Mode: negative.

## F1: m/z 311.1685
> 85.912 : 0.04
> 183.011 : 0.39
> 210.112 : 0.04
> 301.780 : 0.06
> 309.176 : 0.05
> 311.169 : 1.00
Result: Likely formula C17H28O3S ([M-H]-, ion C17H27O3S-). Class: Benzene and substituted derivatives. A better scan would help confirm this. (p = 0.93). RT = 173 s Energy setting: 40.
Possible structures for C17H28O3S [M-H]- (probability): 0.12 4-undecan-3-ylbenzenesulfonic acid, CCCCCCCCC(CC)c1ccc(S(=O)(=O)O)cc1; 0.10 4-undecan-6-ylbenzenesulfonic acid, CCCCCC(CCCCC)c1ccc(S(=O)(=O)O)cc1; 0.06 C11-LAS, CCCCCCC(CCCC)c1ccc(S(=O)(=O)O)cc1; 0.06 4-undecan-2-ylbenzenesulfonic acid, CCCCCCCCCC(C)c1ccc(S(=O)(=O)O)cc1; 0.66 none of these
Assigned peaks: m/z 183.011 C8H7O3S-; m/z 311.169 precursor

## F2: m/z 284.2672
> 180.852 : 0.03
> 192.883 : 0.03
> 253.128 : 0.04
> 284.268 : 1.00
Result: Tentative composition C18H35O2-. The selected precursor is its M+1 isotope peak. RT = 170 s Energy setting: 40.

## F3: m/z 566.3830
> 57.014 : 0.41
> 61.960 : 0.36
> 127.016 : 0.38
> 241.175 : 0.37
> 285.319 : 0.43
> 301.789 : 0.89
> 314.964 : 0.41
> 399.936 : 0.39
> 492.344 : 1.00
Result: Tentative composition C28H57NO8P-. A better scan would help confirm this. Some main peaks are unassigned, so the spectrum may be mixed. RT = 171 s Energy setting: 40.

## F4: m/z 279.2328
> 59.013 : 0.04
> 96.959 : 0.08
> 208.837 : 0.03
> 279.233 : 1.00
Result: Tentative composition C18H31O2-. A better scan would help confirm this. RT = 170 s Energy setting: 40.

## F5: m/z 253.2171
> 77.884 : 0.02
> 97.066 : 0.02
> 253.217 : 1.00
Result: Tentative composition C16H29O2-. A better scan would help confirm this. (p = 0.88). RT = 172 s Energy setting: 40.
Assigned peaks: m/z 97.066 C6H9O-; m/z 253.217 precursor

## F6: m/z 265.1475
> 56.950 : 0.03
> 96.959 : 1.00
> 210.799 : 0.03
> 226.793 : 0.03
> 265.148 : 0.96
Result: Ion formula C12H25O4S-; adduct and structure open. A better scan would help confirm this. RT = 172 s Energy setting: 40.

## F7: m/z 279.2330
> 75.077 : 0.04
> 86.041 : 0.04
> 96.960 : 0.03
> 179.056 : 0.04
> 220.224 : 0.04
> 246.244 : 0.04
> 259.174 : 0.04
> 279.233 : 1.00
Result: Tentative composition C18H31O2-. A better scan would help confirm this. RT = 174 s Energy setting: 40.

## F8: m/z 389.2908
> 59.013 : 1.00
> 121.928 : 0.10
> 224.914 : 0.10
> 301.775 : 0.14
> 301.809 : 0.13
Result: Tentative composition C21H41O6-. A better scan would help confirm this. RT = 175 s Energy setting: 40.

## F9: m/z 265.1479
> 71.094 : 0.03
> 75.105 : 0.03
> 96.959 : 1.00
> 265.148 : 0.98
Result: Ion formula C12H25O4S-; adduct and structure open. A better scan would help confirm this. RT = 177 s Energy setting: 40.

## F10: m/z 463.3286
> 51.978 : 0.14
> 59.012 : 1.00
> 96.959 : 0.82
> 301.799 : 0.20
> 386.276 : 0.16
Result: Tentative composition C24H47O8-. A better scan would help confirm this. RT = 176 s Energy setting: 40.

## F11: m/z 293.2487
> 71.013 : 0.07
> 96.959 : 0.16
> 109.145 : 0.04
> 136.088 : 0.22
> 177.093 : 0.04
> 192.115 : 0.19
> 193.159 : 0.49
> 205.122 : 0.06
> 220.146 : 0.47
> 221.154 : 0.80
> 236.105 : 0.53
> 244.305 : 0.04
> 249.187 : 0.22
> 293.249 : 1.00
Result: Tentative composition C19H33O2-. The spectrum may be mixed. RT = 173 s Energy setting: 40.

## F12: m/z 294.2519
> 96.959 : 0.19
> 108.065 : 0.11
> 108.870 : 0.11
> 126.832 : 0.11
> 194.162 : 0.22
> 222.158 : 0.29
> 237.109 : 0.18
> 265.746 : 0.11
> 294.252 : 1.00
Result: Tentative composition C19H33O2-. The selected precursor is its M+1 isotope peak. RT = 175 s Energy setting: 40.

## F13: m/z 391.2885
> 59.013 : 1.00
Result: Tentative composition C21H41O6-. The selected precursor is its M+2 isotope peak. RT = 180 s Energy setting: 40.

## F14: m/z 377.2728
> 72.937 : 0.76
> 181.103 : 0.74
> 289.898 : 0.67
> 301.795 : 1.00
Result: Tentative composition C20H41O4S-. This ion alone may not settle the call. Some main peaks are unassigned, so the spectrum may be mixed. RT = 172 s Energy setting: 40.

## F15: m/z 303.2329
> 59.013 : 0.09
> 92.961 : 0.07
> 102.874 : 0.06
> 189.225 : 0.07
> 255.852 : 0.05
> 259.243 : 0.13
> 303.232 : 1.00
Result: Tentative composition C20H31O2-. A better scan would help confirm this. RT = 177 s Energy setting: 40.

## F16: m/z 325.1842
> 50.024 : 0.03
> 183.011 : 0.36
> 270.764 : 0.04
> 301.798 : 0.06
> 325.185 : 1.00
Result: Tentatively Dodecylbenzenesulfonic acid, CCCCCCCCCCCCc1ccc(S(=O)(=O)O)cc1 or a related isomer (C18H30O3S, [M-H]-). Class: Benzene and substituted derivatives. A better scan would help confirm this. (p = 0.61). RT = 175 s Energy setting: 40.
Possible structures for C18H30O3S [M-H]- (probability): 0.38 Dodecylbenzenesulfonic acid, CCCCCCCCCCCCc1ccc(S(=O)(=O)O)cc1; 0.11 4-dodecan-3-ylbenzenesulfonic acid, CCCCCCCCCC(CC)c1ccc(S(=O)(=O)O)cc1; 0.04 2-dodecylbenzenesulfonic acid, CCCCCCCCCCCCc1ccccc1S(=O)(=O)O; 0.47 none of these
Assigned peaks: m/z 183.011 C8H7O3S-; m/z 325.185 precursor

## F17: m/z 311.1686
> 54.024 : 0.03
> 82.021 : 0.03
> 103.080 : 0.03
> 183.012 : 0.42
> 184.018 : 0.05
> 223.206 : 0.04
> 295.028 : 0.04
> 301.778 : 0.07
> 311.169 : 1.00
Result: Likely formula C17H28O3S ([M-H]-, ion C17H27O3S-). Class: Benzene and substituted derivatives. A better scan would help confirm this. (p = 0.93). RT = 178 s Energy setting: 40.
Possible structures for C17H28O3S [M-H]- (probability): 0.12 4-undecan-3-ylbenzenesulfonic acid, CCCCCCCCC(CC)c1ccc(S(=O)(=O)O)cc1; 0.10 4-undecan-6-ylbenzenesulfonic acid, CCCCCC(CCCCC)c1ccc(S(=O)(=O)O)cc1; 0.06 C11-LAS, CCCCCCC(CCCC)c1ccc(S(=O)(=O)O)cc1; 0.06 4-undecan-2-ylbenzenesulfonic acid, CCCCCCCCCC(C)c1ccc(S(=O)(=O)O)cc1; 0.66 none of these
Assigned peaks: m/z 183.012 C8H7O3S-; m/z 223.206 C15H27O-; m/z 311.169 precursor

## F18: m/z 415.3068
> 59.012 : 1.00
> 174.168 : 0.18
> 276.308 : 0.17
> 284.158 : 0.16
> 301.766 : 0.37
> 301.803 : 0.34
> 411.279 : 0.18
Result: Tentative composition C23H43O6-. A better scan would help confirm this. Some main peaks are unassigned, so the spectrum may be mixed. The spectrum may be mixed. RT = 173 s Energy setting: 40.

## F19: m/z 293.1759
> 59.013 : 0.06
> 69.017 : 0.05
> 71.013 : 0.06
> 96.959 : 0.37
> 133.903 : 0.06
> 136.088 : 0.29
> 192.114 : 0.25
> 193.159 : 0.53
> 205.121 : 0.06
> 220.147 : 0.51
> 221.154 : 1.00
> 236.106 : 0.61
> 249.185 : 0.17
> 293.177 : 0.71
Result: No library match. No confident formula. Mass differences fit CO2 to 249.185. RT = 176 s Energy setting: 40.

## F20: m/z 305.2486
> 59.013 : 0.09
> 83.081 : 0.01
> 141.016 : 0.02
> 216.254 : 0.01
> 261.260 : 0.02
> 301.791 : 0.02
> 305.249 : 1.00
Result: Ion formula C20H33O2-; adduct and structure open. A better scan would help confirm this. RT = 177 s Energy setting: 40.

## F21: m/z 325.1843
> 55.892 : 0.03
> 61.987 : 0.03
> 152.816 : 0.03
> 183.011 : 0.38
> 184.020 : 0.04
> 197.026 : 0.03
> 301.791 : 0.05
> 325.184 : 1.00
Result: Tentatively 4-dodecan-3-ylbenzenesulfonic acid, CCCCCCCCCC(CC)c1ccc(S(=O)(=O)O)cc1 or a related isomer (C18H30O3S, [M-H]-). Class: Benzene and substituted derivatives. A better scan would help confirm this. (p = 0.50). RT = 179 s Energy setting: 40.
Possible structures for C18H30O3S [M-H]- (probability): 0.22 4-dodecan-3-ylbenzenesulfonic acid, CCCCCCCCCC(CC)c1ccc(S(=O)(=O)O)cc1; 0.07 Dodecylbenzenesulfonic acid, CCCCCCCCCCCCc1ccc(S(=O)(=O)O)cc1; 0.05 4-dodecan-4-ylbenzenesulfonic acid, CCCCCCCCC(CCC)c1ccc(S(=O)(=O)O)cc1; 0.05 4-dodecan-6-ylbenzenesulfonic acid, CCCCCCC(CCCCC)c1ccc(S(=O)(=O)O)cc1; 0.05 4-dodecan-5-ylbenzenesulfonic acid, CCCCCCCC(CCCC)c1ccc(S(=O)(=O)O)cc1; 0.56 none of these
Assigned peaks: m/z 183.011 C8H7O3S-; m/z 184.020 C8H8O3S-•; m/z 325.184 precursor

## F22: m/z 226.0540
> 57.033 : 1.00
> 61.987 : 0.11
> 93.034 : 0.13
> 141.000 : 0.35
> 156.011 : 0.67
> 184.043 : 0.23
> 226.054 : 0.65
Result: Tentative composition C10H12NO3S-. A better scan would help confirm this. RT = 174 s Energy setting: 40.

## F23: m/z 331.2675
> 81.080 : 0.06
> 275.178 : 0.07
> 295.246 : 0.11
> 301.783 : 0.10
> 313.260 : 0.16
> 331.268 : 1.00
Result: Tentative composition C19H39O2S-. A better scan would help confirm this. RT = 174 s Energy setting: 40.

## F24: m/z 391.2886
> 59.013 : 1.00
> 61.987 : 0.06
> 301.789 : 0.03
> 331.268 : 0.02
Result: Tentative composition C21H41O6-. The selected precursor is its M+2 isotope peak. RT = 171 s Energy setting: 40.

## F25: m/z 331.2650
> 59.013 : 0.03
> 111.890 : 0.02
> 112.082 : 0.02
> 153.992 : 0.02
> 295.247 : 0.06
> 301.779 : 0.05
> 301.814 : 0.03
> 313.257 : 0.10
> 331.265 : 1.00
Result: Tentative composition C22H35O2-. RT = 178 s Energy setting: 40.

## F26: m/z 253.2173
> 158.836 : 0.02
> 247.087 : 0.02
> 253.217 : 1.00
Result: Tentative composition C16H29O2-. A better scan would help confirm this. RT = 176 s Energy setting: 40.

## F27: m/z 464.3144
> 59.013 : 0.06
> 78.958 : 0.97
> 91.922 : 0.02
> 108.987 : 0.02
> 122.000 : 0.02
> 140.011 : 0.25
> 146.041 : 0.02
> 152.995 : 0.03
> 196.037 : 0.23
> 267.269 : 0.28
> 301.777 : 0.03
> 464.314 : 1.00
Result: Ion formula C23H47NO6P-; adduct and structure open. A better scan would help confirm this. RT = 171 s Energy setting: 40.

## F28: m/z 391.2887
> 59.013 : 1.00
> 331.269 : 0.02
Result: Tentative composition C21H41O6-. The selected precursor is its M+2 isotope peak. RT = 176 s Energy setting: 40.

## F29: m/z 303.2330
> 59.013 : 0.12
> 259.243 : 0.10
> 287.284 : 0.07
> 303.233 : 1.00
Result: Ion formula C20H31O2-; adduct and structure open. A better scan would help confirm this. (p = 0.93). RT = 173 s Energy setting: 40.
Assigned peaks: m/z 59.013 C2H3O2-; m/z 259.243 C19H31-; m/z 303.233 precursor

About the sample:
Species: Homo sapiens
MS platform: Thermo Q Exactive HF hybrid Orbitrap
Preparation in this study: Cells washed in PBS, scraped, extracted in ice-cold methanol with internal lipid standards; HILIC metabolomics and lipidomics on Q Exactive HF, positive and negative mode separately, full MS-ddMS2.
Time: 4 days
Material: A549 cells
Treatment: mock infection (DMEM only)
Strain: A549
Data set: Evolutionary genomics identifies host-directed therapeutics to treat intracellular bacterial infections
